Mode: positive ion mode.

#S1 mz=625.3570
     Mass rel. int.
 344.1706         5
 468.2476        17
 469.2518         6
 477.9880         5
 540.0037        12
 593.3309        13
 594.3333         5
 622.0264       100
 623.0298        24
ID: The ion is C34H49N4O7+. A better scan would help confirm this. Much of the strong signal is not assigned to this ion. Retention 4.9 min.

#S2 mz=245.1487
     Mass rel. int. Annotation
  79.0544         5 C6H7+ (C5H14N2O4 lost)
  91.0529         5 C7H7+ (C4H14N2O4 lost)
  93.0710         6
  97.0282        47 C5H5O2+ (C6H16N2O2 lost)
 105.0693         6 C8H9+ (C3H12N2O4 lost)
 106.0765         5
 114.0555        17 C5H8NO2+ (C6H13NO2 lost)
 115.0549         8
 117.0695         5 C9H9+ (C2H12N2O4 lost)
 129.0665        18
 131.0854        10 C10H11+ (CH10N2O4 lost)
 134.0689         5
 145.0653         6
 157.0598       100 C6H9N2O3+ (C5H12O lost)
 157.1003         5
 158.0624         7
 159.0826         9
 159.1140        17
 169.0998         7
 172.0872        17
 173.0991         9
 185.0916         6 C8H13N2O3+ (C3H8O lost)
 187.1092        13
 201.1269         5
 227.1361         4
 228.0502         6
ID: Ion formula probably C11H21N2O4+. Estimated probability 0.67. Retention 5.0 min.

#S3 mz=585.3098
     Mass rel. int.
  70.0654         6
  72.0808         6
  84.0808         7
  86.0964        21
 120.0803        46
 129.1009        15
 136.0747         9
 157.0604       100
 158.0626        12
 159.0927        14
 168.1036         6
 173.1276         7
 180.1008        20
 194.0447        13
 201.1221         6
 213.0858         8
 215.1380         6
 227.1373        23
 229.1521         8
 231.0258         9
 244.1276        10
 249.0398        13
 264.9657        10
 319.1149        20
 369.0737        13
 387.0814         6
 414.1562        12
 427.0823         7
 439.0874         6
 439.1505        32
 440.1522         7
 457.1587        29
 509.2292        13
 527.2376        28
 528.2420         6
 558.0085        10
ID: Fragments with one fitting formula: 86.0964 C5H12N+, 84.0808 C5H10N+, 72.0808 C4H10N+, 70.0654 C4H8N+. Retention 5.0 min.

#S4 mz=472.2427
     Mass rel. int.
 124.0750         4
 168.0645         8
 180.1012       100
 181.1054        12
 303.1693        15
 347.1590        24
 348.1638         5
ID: Ranked ion formulas (unconfirmed): C25H34N3O6+ (87% of fragment height). Retention 4.9 min.

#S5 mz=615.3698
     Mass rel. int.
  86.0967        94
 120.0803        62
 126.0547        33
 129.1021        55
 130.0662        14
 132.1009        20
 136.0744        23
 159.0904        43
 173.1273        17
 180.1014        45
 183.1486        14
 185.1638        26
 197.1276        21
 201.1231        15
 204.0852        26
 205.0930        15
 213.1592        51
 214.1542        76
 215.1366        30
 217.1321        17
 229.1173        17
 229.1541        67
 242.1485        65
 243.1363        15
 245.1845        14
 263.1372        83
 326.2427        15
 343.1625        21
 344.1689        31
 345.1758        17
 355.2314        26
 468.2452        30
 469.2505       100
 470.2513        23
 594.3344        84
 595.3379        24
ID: Fragments with one fitting formula: 159.0904 C10H11N2+, 86.0967 C5H12N+. Retention 4.8 min.

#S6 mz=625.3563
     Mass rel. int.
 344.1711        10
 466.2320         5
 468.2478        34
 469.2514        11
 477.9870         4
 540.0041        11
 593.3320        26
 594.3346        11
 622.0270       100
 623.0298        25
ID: The ion is C34H49N4O7+. A better scan would help confirm this. Much of the strong signal is not assigned to this ion. Retention 4.8 min.

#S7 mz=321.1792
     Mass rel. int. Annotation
  83.0860        22  C6H11+
 108.0803        86 C7H10N+
 109.0850         7
 120.0797         5
 126.0904        41 C7H12NO+ (C10H13NO3 lost)
 127.0933         5
 134.0948         5
 136.0746        79 C8H10NO+ (C9H15NO3 lost)
 137.0796         4
 145.0992         5
 148.0755        13 C9H10NO+ (C8H15NO3 lost)
 150.0904       100 C9H12NO+ (C8H13NO3 lost)
 151.0932         6
 166.0856         8 C9H12NO2+ (C8H13NO2 lost)
 168.1011        71 C9H14NO2+ (C8H11NO2 lost)
 169.1044         8
 178.0842        36
 179.0876         4
 180.1003         5 C10H14NO2+ (C7H11NO2 lost)
 194.0772         6
 196.0974        24
 233.1633        11 C14H21N2O+ (C3H4O3 lost)
 261.1575         7 C15H21N2O2+ (C2H4O2 lost)
 275.1696         5
 304.2656         5
ID: Likely formula C17H24N2O4 ([M+H]+, ion C17H25N2O4+). Estimated probability 0.89. Retention 4.8 min.

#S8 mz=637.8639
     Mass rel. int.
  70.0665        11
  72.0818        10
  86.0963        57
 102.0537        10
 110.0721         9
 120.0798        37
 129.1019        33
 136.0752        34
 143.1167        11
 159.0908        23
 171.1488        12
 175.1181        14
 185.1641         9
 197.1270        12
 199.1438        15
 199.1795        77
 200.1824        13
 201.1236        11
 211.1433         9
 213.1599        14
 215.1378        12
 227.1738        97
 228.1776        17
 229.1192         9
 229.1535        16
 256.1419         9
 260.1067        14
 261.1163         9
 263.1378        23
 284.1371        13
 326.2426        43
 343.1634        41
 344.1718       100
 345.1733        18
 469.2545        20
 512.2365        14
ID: Fragments with one fitting formula: 159.0908 C10H11N2+, 102.0537 C4H8NO2+, 86.0963 C5H12N+. Retention 4.6 min.

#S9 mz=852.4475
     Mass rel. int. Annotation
 120.0801         6
 136.0749         5 C8H10NO+
 169.0970         5 C8H13N2O2+
 199.1065        10 C9H15N2O3+
 227.1014        50 C10H15N2O4+
 228.1047         6
 243.1339         5
 245.1850        10 C12H25N2O3+
 283.1424        17 C17H19N2O2+
 298.1385        15
 311.1375        18 C18H19N2O3+
 340.1853        33
 341.1888         7
 382.1754        12
 411.2227         8
 453.2704         5
 471.2800       100
 472.2829        30
 542.3172        23
 543.3186         7
 608.2695         6 C31H38N5O8+
 693.3578         5
 721.3547        12
 722.3544         5
 852.4455        22 precursor
ID: Ion formula probably C43H62N7O11+. Estimated probability 0.69. Retention 4.8 min.

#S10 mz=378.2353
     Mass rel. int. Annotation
  70.0661         8
  86.0957         9 C5H12N+
 120.0797       100
 121.0818         6
 129.1017        10
 153.0635         5
 183.1482         5 C10H19N2O+ (C10H13NO3 lost)
 219.1470        23 C13H19N2O+ (C7H13NO3 lost)
 229.1534        13 C11H21N2O3+ (C9H11NO lost)
 259.1660         5
 263.1374         6 C14H19N2O3+ (C6H13NO lost)
 287.1611         6
ID: Likely formula C20H31N3O4 ([M+H]+, ion C20H32N3O4+). Estimated probability 0.94. Retention 4.4 min.
Possible structures for C20H31N3O4 [M+H]+ (probability): Phe-Val-Ile, CCC(C)C(NC(=O)C(NC(=O)C(N)Cc1ccccc1)C(C)C)C(=O)O: 0.05 | Phe-Leu-Val, CC(C)CC(NC(=O)C(N)Cc1ccccc1)C(=O)NC(C(=O)O)C(C)C: 0.05 | Phe-Ile-Val, CCC(C)C(NC(=O)C(N)Cc1ccccc1)C(=O)NC(C(=O)O)C(C)C: 0.04 | not listed: 0.86

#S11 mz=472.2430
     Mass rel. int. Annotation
  83.0857         4  C6H11+
 126.0910        12 C7H12NO+
 157.0604        14 C6H9N2O3+
 166.0869         6
 180.1013        19 C10H14NO2+
 269.1290        12 C16H17N2O2+
 287.1383        72 C16H19N2O3+ (C9H15NO3 lost)
 288.1418        16
 302.1387         8 C17H20NO4+ (C8H14N2O2 lost)
 303.1425         4
 329.1492        19 C18H21N2O4+ (C7H13NO2 lost)
 330.1330        21 C18H20NO5+ (C7H14N2O lost)
 331.1381         7
 345.1428        80 C18H21N2O5+ (C7H13NO lost)
 346.1469        20
 347.1596       100 C18H23N2O5+ (C7H11NO lost)
 348.1629        23
 412.2224        30 C23H30N3O4+ (C2H4O2 lost)
 413.2243         7
 469.2910         4
 472.2426        75 precursor
ID: Likely formula C25H33N3O6 ([M+H]+, ion C25H34N3O6+). Likely class: Tetrapyrroles and derivatives. Estimated probability 0.89. Retention 5.1 min.

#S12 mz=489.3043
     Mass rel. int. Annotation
  70.0656        20  C4H8N+
  84.0812         9 C5H10N+
  86.0963        79 C5H12N+
  87.0999        10
 110.0709        13 C5H8N3+
 116.0697        28 C5H10NO2+
 120.0801       100
 129.1019        27
 136.0748        14 C8H10NO+
 159.0903        19 C10H11N2+
 164.0688         9
 169.0978        10
 169.1331        10 C9H17N2O+
 180.0973        15 C5H14N3O4+
 185.1306        11 C14H17+
 187.1424        10 C9H19N2O2+
 197.1266        12 C10H17N2O2+
 199.1804        23 C11H23N2O+
 201.1195        15
 217.0576        12
 217.1360        22
 227.1737        19 C12H23N2O2+
 229.1186        12 C10H17N2O4+
 229.1527        85 C11H21N2O3+
 230.1563        15
 233.1640        79 C14H21N2O+
 234.1657        17
 243.0952        11 C10H15N2O5+
 243.1338        10 C11H19N2O4+
 245.1888         9 C17H25O+
 261.1586        45 C15H21N2O2+
 262.1633        16
 263.1393        41 C14H19N2O3+
 345.1421        17 C18H21N2O5+ (C8H20N2 lost)
 361.1874        10
 487.3487        10
ID: Ion formula probably C26H41N4O5+. Estimated probability 0.59. Retention 4.6 min.

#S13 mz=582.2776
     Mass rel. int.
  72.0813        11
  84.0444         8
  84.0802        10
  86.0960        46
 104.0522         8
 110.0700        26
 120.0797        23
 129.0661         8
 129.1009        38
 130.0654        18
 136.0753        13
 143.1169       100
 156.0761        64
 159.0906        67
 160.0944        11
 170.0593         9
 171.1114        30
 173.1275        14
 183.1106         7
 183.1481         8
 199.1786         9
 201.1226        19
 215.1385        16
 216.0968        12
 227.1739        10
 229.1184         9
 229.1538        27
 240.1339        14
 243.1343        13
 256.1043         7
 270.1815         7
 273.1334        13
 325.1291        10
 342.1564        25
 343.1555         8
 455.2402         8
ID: Fragments with one fitting formula: 159.0906 C10H11N2+, 130.0654 C9H8N+, 86.0960 C5H12N+, 84.0802 C5H10N+, 84.0444 C4H6NO+, 72.0813 C4H10N+. Retention 4.6 min.

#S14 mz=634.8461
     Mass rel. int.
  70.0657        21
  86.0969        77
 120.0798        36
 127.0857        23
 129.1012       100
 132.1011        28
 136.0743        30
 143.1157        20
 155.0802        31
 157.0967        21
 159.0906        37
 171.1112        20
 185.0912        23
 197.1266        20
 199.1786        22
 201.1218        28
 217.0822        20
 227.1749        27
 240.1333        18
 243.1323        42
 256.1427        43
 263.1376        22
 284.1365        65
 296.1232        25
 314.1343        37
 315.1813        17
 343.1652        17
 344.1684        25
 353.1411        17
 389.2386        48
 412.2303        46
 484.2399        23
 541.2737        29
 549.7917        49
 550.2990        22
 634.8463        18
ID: Fragments with one fitting formula: 159.0906 C10H11N2+, 86.0969 C5H12N+, 70.0657 C4H8N+. Retention 4.7 min.

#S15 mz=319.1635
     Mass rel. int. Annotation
  84.0808         6 C5H10N+
 105.0705        11   C8H9+
 106.0642         5  C7H8N+
 107.0486       100  C7H7O+
 108.0502         9
 108.0806        19 C7H10N+
 120.0797        10
 121.0631         6
 124.0765         6
 126.0892         6
 133.0646        92 C9H9O+ (C8H14N2O3 lost)
 134.0628        16
 135.0416         5
 135.0649        12 C5H11O4+ (C12H12N2 lost)
 136.0754         7 C8H10NO+ (C9H13NO3 lost)
 138.0892        11
 145.0619        26
 145.0993         6
 146.0655         8
 148.0750       100 C9H10NO+ (C8H13NO3 lost)
 149.0818         9
 159.0791        22 C11H11O+ (C6H12N2O3 lost)
 166.0854        58 C9H12NO2+ (C8H11NO2 lost)
 167.0916         6
 176.0670         9
 180.1019         6 C10H14NO2+ (C7H9NO2 lost)
 194.0791        76
 195.0849         9
 201.1035         5
 207.1185         6
 217.0965         6 C12H13N2O2+ (C5H10O2 lost)
 220.0922         7
 235.1111         7
 245.0941        11
 263.1049        13
 303.1650         6
ID: Ion formula probably C17H23N2O4+. Estimated probability 0.54. Retention 4.6 min.
Possible structures for C17H22N2O4 [M+H]+ (probability): Phomamide, CC(C)=CCOc1ccc(CC2NC(=O)C(CO)NC2=O)cc1: 0.12 | not listed: 0.88

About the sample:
Organism or sample type: Rattus norvegicus
MS platform: impact
Study design: Untargeted LC-MS/MS metabolomics of rat cecal contents arranged in a 96-deep-well plate, with blank wells interleaved between samples.
Sample: method: C18 reversed-phase UHPLC, positive mode, Bruker maXis Impact; material: cecal content
Keywords: GNPS, Metabolomics
